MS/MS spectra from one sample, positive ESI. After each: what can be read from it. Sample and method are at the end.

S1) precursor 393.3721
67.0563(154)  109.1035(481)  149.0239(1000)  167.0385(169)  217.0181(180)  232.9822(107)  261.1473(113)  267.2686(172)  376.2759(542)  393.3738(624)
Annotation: Best ion formula, uncertain: C26H49O2+. This scan alone may not settle the call. Much of the strong signal is not assigned to this ion. Eluted at 4.6 min.

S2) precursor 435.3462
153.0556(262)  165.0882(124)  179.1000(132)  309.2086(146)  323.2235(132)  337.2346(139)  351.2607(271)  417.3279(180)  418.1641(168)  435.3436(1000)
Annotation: Low-mass fragments fit 153.0556 C8H9O3+. Eluted at 4.5 min.

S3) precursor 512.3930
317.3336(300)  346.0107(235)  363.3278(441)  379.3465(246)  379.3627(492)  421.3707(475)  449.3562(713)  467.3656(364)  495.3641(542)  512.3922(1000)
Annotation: Ion formula C29H54NO6+; adduct and structure open. This scan alone may not settle the call. Eluted at 3.8 min.

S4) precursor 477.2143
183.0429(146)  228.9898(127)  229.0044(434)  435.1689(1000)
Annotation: Best ion formula, uncertain: C22H39O7P2+. This scan alone may not settle the call. Confidence 0.72. Eluted at 3.9 min.
Assigned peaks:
  m/z 435.1689 C19H33O7P2+ (loss of C3H6)

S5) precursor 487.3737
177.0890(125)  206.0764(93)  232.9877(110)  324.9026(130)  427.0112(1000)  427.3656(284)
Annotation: Best ion formula, uncertain: C31H51O4+. This scan alone may not settle the call. Much of the strong signal is not assigned to this ion. Eluted at 4.8 min.

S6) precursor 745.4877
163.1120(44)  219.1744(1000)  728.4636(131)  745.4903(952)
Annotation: Tentatively CC(C)(C)c1cc(Cn2c(=O)n(Cc3cc(C(C)(C)C)c(O)c(C(C)(C)C)c3)c(=O)n(Cc3cc(C(C)(C)C)c(O)c(C(C)(C)C)c3)c2=O)ccc1O (C44H61N3O6, [M+NH4]+). Class: Benzene and substituted derivatives. Confidence 0.67. Eluted at 4.2 min.
Assigned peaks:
  m/z 745.4903 precursor
  m/z 728.4636 C44H62N3O6+ (loss of NH3)
  m/z 219.1744 C15H23O+
  m/z 163.1120 C11H15O+
Ranked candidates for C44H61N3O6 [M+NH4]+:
  CC(C)(C)c1cc(Cn2c(=O)n(Cc3cc(C(C)(C)C)c(O)c(C(C)(C)C)c3)c(=O)n(Cc3cc(C(C)(C)C)c(O)c(C(C)(C)C)c3)c2=O)ccc1O 0.67
  something else 0.33

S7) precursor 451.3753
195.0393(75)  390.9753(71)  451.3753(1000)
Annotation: Best ion formula, uncertain: C26H52NaO4+. Another ion of the same compound would help confirm this. Eluted at 4.6 min.

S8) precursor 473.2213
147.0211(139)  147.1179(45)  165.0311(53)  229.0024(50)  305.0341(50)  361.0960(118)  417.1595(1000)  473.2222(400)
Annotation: Losses from the precursor: C4H8 to 417.1595. Ranked ion formulas (unconfirmed): C23H39O6P2+, score 0.17. Eluted at 4.6 min.

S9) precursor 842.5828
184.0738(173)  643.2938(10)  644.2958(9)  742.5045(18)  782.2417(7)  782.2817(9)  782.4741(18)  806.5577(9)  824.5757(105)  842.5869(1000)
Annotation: Best ion formula, uncertain: C46H85NO10P+. This scan alone may not settle the call. Confidence 0.64. Eluted at 4.7 min.
Assigned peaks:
  m/z 842.5869 precursor
  m/z 742.5045 C40H73NO9P+
  m/z 184.0738 C5H15NO4P+

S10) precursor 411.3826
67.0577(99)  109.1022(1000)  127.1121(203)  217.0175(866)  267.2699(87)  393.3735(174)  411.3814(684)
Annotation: Best ion formula, uncertain: C26H51O3+. Confidence 0.58. Eluted at 4.5 min.
Assigned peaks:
  m/z 411.3814 precursor
  m/z 393.3735 C26H49O2+ (loss of H2O)
  m/z 267.2699 C18H35O+
  m/z 127.1121 C8H15O+
  m/z 109.1022 C8H13+

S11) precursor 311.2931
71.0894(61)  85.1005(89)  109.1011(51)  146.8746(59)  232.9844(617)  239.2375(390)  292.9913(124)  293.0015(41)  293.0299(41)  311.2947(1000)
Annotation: Ion formula C20H39O2+; adduct and structure open. This scan alone may not settle the call. Eluted at 3.9 min.

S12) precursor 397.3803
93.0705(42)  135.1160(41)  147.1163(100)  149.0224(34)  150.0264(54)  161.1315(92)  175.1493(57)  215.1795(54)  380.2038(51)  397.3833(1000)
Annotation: Best ion formula, uncertain: C29H49+. Eluted at 4.8 min.

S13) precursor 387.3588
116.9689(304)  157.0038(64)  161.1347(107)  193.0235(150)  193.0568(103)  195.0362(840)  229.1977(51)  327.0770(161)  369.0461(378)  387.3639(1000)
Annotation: Best ion formula, uncertain: C27H47O+. This scan alone may not settle the call. Much of the strong signal is not assigned to this ion. Eluted at 4.2 min.

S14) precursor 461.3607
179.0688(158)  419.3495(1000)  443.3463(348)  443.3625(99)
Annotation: Ion formula C29H49O4+; adduct and structure open. This scan alone may not settle the call. Eluted at 4.4 min.

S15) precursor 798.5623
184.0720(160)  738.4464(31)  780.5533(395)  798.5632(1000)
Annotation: Likely the lipid PC 36:4;O (C44H80NO9P, [M+H]+). This scan alone may not settle the call. Confidence 0.72. Eluted at 4.5 min.
Assigned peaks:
  m/z 798.5632 precursor
  m/z 780.5533 C44H79NO8P+ (loss of H2O)

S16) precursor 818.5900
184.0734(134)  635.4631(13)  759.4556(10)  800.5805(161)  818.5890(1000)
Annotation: Best ion formula, uncertain: C44H85NO10P+. Class: Glycerophospholipids. This scan alone may not settle the call. Confidence 0.81. Eluted at 4.3 min.
Assigned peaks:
  m/z 818.5890 precursor
  m/z 800.5805 C44H83NO9P+ (loss of H2O)
  m/z 635.4631 C34H68O8P+
  m/z 184.0734 C5H15NO4P+

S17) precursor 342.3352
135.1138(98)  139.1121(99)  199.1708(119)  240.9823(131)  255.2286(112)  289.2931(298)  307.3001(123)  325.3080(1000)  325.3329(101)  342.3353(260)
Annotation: Ion formula C21H44NO2+; adduct and structure open. This scan alone may not settle the call. Eluted at 4.0 min.

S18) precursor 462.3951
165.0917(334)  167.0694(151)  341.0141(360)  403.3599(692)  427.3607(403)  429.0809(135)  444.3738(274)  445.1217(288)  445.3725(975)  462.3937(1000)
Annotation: Best ion formula, uncertain: C29H52NO3+. This scan alone may not settle the call. Eluted at 3.9 min.

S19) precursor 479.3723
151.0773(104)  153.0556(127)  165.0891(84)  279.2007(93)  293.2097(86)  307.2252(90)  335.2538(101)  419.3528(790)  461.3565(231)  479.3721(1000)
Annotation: C29H51O5+; most likely C29H50O5 as [M+H]+. No structure assigned. This scan alone may not settle the call. Confidence 0.86. Eluted at 4.2 min.
Assigned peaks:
  m/z 479.3721 precursor
  m/z 419.3528 C27H47O3+ (loss of C2H4O2)
  m/z 153.0556 C8H9O3+

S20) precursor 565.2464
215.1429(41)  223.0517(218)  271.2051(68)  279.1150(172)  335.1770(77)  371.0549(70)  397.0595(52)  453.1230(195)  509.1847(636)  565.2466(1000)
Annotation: Best ion formula, uncertain: C29H43O7P2+. Confidence 0.58. Eluted at 4.7 min.
Assigned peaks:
  m/z 565.2466 precursor
  m/z 509.1847 C25H35O7P2+ (loss of C4H8)
  m/z 453.1230 C21H27O7P2+
  m/z 397.0595 C17H19O7P2+
  m/z 279.1150 C15H20O3P+
  m/z 271.2051 C19H27O+
  m/z 223.0517 C11H12O3P+
  m/z 215.1429 C15H19O+

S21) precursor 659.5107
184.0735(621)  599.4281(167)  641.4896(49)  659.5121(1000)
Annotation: Likely the lipid SM 31:2;O2 (C36H71N2O6P, [M+H]+). Confidence 0.75. Eluted at 4.2 min.
Assigned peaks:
  m/z 659.5121 precursor
  m/z 184.0735 C5H15NO4P+

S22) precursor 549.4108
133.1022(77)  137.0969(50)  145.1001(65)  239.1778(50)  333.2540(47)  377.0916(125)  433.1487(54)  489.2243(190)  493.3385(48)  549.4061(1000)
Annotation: Low-mass fragments fit 137.0969 C9H13O+, 133.1022 C10H13+. Eluted at 4.6 min.

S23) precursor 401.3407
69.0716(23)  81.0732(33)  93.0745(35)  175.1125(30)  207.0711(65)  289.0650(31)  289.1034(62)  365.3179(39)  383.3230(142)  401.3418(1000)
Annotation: Best ion formula, uncertain: C27H45O2+. Eluted at 3.8 min.

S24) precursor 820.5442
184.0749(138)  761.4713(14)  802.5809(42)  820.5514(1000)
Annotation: C46H79NO9P+; most likely C46H78NO9P as [M+H]+. No structure assigned. This scan alone may not settle the call. Confidence 0.75. Eluted at 4.4 min.
Assigned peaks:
  m/z 820.5514 precursor
  m/z 184.0749 C12H10NO+

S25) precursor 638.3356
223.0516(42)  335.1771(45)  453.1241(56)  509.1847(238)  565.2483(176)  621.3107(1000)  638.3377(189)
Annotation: Best ion formula, uncertain: C33H54NO7P2+. Confidence 0.59. Eluted at 4.9 min.
Assigned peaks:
  m/z 638.3377 precursor
  m/z 621.3107 C33H51O7P2+ (loss of NH3)
  m/z 565.2483 C29H43O7P2+ (loss of C4H11N)
  m/z 509.1847 C25H35O7P2+
  m/z 453.1241 C21H27O7P2+
  m/z 223.0516 C11H12O3P+
Ranked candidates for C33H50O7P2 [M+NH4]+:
  CC(C)(C)c1ccc(OP2OCC3(CO2)COP(=O)(Oc2ccc(C(C)(C)C)cc2C(C)(C)C)OC3)c(C(C)(C)C)c1 0.39
  something else 0.61

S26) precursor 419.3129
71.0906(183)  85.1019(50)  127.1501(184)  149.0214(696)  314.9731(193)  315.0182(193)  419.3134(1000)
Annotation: C26H43O4+; most likely C26H42O4 as [M+H]+. No structure assigned. Eluted at 4.5 min.

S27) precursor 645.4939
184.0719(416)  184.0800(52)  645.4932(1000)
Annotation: Ion formula C35H70N2O6P+; adduct and structure open. This scan alone may not settle the call. Eluted at 3.7 min.

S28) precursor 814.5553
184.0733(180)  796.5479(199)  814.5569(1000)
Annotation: Best ion formula, uncertain: C44H81NO10P+. Class: Glycerophospholipids. Confidence 0.83. Eluted at 3.8 min.
Assigned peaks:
  m/z 814.5569 precursor
  m/z 796.5479 C44H79NO9P+ (loss of H2O)
  m/z 184.0733 C5H15NO4P+

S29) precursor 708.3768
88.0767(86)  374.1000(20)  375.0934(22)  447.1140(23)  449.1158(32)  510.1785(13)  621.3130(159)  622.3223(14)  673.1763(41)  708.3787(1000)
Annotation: Low-mass fragments fit 88.0767 C4H10NO+. Eluted at 4.7 min.

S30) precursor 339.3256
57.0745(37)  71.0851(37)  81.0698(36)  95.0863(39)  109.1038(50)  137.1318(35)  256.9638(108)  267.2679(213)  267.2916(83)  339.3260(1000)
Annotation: Best ion formula, uncertain: C22H43O2+. This scan alone may not settle the call. Confidence 0.74. Eluted at 4.9 min.
Assigned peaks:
  m/z 339.3260 precursor
  m/z 267.2679 C18H35O+ (loss of C4H8O)
  m/z 137.1318 C10H17+
  m/z 95.0863 C7H11+
  m/z 81.0698 C6H9+
  m/z 71.0851 C5H11+

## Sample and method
Sample origin: Homo sapiens
Sample: method: QTOF positive mode; material: plasma
Project: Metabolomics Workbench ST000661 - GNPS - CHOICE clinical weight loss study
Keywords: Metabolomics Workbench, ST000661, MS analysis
